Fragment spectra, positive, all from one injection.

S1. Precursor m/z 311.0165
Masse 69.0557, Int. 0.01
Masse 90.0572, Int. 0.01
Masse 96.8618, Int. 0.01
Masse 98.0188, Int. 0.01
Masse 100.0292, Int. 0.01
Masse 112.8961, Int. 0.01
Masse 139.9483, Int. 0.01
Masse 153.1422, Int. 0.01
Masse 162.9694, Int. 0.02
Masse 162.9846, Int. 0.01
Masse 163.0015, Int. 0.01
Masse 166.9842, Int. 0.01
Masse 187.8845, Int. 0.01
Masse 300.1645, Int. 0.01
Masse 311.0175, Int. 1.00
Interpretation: Best ion formula, uncertain: C11H12KO8+. Another ion of the same compound would help confirm this.

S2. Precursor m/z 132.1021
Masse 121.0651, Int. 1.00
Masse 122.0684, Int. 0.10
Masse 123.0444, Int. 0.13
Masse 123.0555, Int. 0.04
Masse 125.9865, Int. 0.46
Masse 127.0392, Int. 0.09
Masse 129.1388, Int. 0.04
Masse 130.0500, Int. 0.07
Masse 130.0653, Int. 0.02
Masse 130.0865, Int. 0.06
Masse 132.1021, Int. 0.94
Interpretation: Composition C6H14NO2+; not identified further. A better scan would help confirm this. Some main peaks are unassigned, so the spectrum may be mixed.

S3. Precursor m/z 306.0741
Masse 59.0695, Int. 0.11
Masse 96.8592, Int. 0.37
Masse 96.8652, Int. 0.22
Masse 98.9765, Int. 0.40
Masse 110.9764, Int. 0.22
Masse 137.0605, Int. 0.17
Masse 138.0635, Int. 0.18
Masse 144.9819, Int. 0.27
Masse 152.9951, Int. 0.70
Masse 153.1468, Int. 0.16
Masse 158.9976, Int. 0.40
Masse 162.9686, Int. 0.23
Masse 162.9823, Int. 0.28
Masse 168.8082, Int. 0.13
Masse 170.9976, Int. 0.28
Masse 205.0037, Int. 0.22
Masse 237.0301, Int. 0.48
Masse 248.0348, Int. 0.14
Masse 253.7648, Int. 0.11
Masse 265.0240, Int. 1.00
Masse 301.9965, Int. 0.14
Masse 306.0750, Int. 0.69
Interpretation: Composition C13H17KNO5+; not identified further. Another ion of the same compound would help confirm this. Some main peaks are unassigned, so the spectrum may be mixed.

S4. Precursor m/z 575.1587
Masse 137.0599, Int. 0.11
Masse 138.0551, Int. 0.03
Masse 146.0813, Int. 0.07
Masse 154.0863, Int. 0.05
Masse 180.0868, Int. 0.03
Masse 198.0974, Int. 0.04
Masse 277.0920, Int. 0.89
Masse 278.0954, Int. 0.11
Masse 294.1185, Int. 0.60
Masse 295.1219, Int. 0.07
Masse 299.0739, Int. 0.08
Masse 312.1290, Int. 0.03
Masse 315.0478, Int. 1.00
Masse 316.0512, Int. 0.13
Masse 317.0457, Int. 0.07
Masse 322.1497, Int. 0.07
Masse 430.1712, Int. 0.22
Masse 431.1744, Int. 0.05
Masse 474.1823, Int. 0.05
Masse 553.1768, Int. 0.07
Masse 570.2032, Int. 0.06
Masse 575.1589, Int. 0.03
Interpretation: Best ion formula, uncertain: C22H32NaO16+. A better scan would help confirm this. (p = 0.86).
Peak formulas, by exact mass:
  575.1589 C22H32NaO16+ precursor
  137.0599 C8H9O2+

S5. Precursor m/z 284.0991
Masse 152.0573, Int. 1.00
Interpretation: C10H14N5O5+; most likely C10H13N5O5 as [M+H]+. No structure assigned. (p = 0.77).
Peak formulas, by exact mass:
  152.0573 C5H6N5O+
Chance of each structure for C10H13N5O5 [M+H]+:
  Guanosine, Nc1nc2c(ncn2C2OC(CO)C(O)C2O)c(=O)[nH]1, p=34%
  Crotonoside, Nc1nc(O)nc2c1ncn2C1OC(CO)C(O)C1O, p=6%
  other, p=60%

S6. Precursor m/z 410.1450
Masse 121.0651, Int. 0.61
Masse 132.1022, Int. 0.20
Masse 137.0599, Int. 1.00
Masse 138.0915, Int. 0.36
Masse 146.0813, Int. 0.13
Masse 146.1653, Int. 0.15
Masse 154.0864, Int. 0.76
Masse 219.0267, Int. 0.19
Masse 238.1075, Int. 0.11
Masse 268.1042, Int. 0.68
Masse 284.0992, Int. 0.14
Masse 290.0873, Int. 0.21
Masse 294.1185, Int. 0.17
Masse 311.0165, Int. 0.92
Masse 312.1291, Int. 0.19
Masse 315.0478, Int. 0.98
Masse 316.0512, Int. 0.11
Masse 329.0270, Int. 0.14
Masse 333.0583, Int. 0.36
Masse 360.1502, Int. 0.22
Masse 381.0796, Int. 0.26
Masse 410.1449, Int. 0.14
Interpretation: Best ion formula, uncertain: C19H24NO9+. A better scan would help confirm this. (p = 0.80).
Peak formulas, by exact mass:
  410.1449 C19H24NO9+ precursor
  290.0873 C11H16NO8+
  284.0992 C9H18NO9+
  268.1042 C9H18NO8+
  154.0864 C8H12NO2+
  137.0599 C8H9O2+
  121.0651 C8H9O+

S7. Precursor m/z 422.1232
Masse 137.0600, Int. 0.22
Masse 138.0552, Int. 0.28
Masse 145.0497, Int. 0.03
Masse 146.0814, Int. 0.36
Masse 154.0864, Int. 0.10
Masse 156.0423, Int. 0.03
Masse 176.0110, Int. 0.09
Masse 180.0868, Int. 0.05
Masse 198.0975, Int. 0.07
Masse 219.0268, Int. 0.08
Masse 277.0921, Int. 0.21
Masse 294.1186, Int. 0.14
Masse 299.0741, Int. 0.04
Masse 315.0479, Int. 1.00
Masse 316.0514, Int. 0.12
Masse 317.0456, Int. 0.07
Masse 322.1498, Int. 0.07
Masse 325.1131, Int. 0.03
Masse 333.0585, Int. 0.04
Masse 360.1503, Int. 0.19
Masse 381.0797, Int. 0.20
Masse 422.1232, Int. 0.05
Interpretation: C15H24N3O9S+; most likely C15H23N3O9S as [M+H]+. No structure assigned. Likely class: Carboxylic acids and derivatives. A better scan would help confirm this. (p = 0.87).
Peak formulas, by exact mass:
  422.1232 C15H24N3O9S+ precursor
  317.0456 C11H13N2O7S+
  315.0479 C11H11N2O9+
  294.1186 C11H20NO8+
  198.0975 C6H16NO6+
  180.0868 C6H14NO5+
  154.0864 C8H12NO2+
  146.0814 C6H12NO3+
  138.0552 C7H8NO2+
  137.0600 C8H9O2+

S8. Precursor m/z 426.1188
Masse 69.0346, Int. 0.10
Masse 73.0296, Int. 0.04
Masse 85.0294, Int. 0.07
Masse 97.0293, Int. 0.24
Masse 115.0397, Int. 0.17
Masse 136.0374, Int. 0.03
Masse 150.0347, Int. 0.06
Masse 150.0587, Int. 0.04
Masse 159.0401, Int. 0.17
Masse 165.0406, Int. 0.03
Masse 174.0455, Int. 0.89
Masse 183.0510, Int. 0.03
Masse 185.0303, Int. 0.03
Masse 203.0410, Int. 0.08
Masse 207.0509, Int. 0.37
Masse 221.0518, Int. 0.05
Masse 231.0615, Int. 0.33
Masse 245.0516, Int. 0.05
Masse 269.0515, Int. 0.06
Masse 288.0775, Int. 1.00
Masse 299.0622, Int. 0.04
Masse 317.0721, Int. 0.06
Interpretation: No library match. Formula: undetermined. Low-mass fragments fit 115.0397 C5H7O3+, 97.0293 C5H5O2+, 85.0294 C4H5O2+, 69.0346 C4H5O+.
